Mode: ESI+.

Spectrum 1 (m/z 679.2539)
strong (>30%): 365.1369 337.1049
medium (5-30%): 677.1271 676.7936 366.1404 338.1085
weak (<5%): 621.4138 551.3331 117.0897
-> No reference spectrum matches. Candidate ion formulas, none certain: C40H39O10+, score 0.29. It comes off at 11.3 min.

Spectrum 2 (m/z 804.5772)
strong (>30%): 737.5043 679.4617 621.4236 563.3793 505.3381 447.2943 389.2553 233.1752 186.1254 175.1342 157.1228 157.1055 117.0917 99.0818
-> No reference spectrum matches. No formula scored well. Fragments with one fitting formula: 157.1228 C9H17O2+, 117.0917 C6H13O2+. It comes off at 9.8 min.

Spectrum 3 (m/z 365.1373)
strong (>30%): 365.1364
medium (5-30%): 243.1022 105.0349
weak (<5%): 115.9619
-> Ion formula probably C22H21O5+. This scan alone may not settle the call. It comes off at 11.4 min.

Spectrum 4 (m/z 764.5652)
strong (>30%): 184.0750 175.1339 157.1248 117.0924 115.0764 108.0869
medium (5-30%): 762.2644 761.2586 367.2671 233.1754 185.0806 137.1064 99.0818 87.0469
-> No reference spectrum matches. No formula scored well. Fragments with one fitting formula: 137.1064 C8H13N2+. It comes off at 9.7 min.

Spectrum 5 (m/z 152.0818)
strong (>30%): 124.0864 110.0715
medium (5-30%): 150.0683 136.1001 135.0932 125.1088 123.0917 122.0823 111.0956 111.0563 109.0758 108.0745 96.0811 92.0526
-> C7H10N3O+; most likely C7H9N3O as [M+H]+. No structure assigned. This scan alone may not settle the call. It comes off at 12.1 min.
Chance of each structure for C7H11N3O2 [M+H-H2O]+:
0.19 1-Methyl-L-histidine, Cn1cnc(CC(N)C(=O)O)c1
0.81 not listed
Peaks:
m/z 124.0864 C6H10N3+ (CO lost)
m/z 110.0715 C5H8N3+ (C2H2O lost)
m/z 109.0758 C6H9N2+ (HNCO lost)
m/z 96.0811 C6H10N+ (CN2O lost)

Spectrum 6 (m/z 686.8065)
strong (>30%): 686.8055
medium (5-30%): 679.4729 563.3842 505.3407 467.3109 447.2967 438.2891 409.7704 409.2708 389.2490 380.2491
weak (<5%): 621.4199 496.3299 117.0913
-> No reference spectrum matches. No formula scored well. Fragments with one fitting formula: 117.0913 C6H13O2+. It comes off at 11.4 min.

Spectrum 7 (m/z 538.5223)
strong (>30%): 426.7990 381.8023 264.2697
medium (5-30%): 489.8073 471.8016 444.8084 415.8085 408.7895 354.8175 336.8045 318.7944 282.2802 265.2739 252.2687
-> A weak lead: Cer 34:1;O2, C34H67NO3, [M+H]+. It comes off at 10.9 min.

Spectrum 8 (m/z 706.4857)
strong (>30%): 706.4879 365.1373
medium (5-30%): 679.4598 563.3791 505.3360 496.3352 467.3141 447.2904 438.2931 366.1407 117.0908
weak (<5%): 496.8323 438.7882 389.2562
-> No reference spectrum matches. No formula scored well. It comes off at 11.8 min.

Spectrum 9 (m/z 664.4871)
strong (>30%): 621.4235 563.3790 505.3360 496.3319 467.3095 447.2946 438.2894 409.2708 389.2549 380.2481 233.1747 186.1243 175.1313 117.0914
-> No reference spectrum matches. No formula scored well. Fragments with one fitting formula: 117.0914 C6H13O2+. It comes off at 11.2 min.

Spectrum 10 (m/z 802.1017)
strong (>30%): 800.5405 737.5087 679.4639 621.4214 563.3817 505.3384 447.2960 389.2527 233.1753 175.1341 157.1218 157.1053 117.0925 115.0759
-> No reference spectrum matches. No formula scored well. Fragments with one fitting formula: 115.0759 C6H11O2+. It comes off at 9.9 min.

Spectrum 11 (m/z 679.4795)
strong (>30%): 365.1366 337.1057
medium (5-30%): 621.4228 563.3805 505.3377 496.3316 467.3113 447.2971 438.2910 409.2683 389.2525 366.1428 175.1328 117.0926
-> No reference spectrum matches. No formula scored well. It comes off at 11.5 min.

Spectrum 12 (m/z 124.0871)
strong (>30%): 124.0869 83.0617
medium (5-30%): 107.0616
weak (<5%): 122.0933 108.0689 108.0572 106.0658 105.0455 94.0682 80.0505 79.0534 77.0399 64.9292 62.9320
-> The ion is C6H10N3+. This scan alone may not settle the call. It comes off at 12.2 min.

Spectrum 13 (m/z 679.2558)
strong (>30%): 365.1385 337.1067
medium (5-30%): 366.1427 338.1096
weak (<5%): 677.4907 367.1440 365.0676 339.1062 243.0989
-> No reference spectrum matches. Candidate ion formulas, none certain: C31H44NaO15+, score 0.28. It comes off at 10.2 min.

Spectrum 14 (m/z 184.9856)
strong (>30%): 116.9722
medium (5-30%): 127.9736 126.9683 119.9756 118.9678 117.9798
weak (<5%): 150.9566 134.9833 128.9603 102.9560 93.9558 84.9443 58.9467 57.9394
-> Likely inorganic or metal-containing ion. It comes off at 11.6 min.

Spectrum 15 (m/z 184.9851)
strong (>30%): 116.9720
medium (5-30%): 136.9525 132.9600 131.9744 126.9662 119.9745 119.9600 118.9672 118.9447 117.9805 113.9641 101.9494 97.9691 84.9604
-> Likely inorganic or metal-containing ion. It comes off at 12.3 min.

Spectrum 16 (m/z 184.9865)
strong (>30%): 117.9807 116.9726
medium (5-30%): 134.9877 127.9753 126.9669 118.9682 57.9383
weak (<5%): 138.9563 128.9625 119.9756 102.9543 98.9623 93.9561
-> Likely inorganic or metal-containing ion. It comes off at 10.6 min.

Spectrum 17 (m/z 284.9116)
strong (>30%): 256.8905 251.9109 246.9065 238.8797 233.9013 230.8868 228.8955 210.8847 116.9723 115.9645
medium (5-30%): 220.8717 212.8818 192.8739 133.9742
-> Likely inorganic or metal-containing ion. It comes off at 10.9 min.

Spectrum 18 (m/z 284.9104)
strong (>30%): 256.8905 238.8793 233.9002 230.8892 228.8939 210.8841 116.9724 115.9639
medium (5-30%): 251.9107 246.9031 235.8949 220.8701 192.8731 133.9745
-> Likely inorganic or metal-containing ion. It comes off at 11.9 min.

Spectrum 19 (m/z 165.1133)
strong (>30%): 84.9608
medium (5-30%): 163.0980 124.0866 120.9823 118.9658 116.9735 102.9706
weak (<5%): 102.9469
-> Ion formula probably C8H13N4+. This scan alone may not settle the call. Much of the strong signal is not assigned to this ion. It comes off at 12.2 min.

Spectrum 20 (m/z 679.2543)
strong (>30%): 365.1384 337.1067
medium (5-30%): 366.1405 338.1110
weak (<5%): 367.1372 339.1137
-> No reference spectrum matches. Candidate ion formulas, none certain: C28H43N2O17+, score 0.10. It comes off at 10.7 min.

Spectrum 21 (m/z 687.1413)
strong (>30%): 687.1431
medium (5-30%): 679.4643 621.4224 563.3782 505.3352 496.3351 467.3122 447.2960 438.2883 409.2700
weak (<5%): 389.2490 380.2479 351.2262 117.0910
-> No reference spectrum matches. No formula scored well. It comes off at 11.5 min.

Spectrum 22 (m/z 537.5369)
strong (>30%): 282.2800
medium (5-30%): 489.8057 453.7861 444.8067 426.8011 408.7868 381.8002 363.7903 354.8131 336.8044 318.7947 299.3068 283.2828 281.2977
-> [M+H]+ of C34H68N2O2; a weak lead is N-[2-(hexadecanoylamino)ethyl]hexadecanamide, CCCCCCCCCCCCCCCC(=O)NCCNC(=O)CCCCCCCCCCCCCCC or something close to it. It comes off at 11.3 min.

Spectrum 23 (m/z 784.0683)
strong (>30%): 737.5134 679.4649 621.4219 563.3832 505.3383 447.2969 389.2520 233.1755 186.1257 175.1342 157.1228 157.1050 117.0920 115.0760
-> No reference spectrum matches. No formula scored well. Fragments with one fitting formula: 157.1228 C9H17O2+, 115.0760 C6H11O2+. It comes off at 9.7 min.

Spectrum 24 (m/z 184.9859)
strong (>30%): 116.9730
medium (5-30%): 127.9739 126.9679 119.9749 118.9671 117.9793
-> Likely inorganic or metal-containing ion. It comes off at 10.0 min.

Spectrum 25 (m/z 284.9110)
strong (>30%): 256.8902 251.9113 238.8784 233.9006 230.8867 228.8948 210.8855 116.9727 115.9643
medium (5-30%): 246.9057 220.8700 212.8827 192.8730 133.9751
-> Likely inorganic or metal-containing ion. It comes off at 11.4 min.

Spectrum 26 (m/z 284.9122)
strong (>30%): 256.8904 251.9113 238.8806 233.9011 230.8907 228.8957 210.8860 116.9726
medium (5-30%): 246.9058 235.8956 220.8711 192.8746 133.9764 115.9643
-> Likely inorganic or metal-containing ion. It comes off at 10.3 min.

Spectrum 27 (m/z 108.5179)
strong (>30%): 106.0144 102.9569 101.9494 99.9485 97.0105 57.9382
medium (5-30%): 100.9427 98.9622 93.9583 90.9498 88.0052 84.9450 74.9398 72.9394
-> Likely inorganic or metal-containing ion. This scan alone may not settle the call. It comes off at 12.2 min.

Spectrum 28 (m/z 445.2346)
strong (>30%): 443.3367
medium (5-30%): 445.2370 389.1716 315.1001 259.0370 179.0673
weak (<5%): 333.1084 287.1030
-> Ion formula probably C20H39NaO7P+. This ion alone may not settle the call. Much of the strong signal is not assigned to this ion. It comes off at 11.1 min.

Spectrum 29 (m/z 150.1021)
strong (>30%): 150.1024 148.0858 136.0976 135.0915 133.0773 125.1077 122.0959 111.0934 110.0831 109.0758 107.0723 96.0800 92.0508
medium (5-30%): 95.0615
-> Ion formula probably C8H12N3+. It comes off at 12.2 min.

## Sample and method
Sample origin: Homo sapiens
MS platform: maXis
Study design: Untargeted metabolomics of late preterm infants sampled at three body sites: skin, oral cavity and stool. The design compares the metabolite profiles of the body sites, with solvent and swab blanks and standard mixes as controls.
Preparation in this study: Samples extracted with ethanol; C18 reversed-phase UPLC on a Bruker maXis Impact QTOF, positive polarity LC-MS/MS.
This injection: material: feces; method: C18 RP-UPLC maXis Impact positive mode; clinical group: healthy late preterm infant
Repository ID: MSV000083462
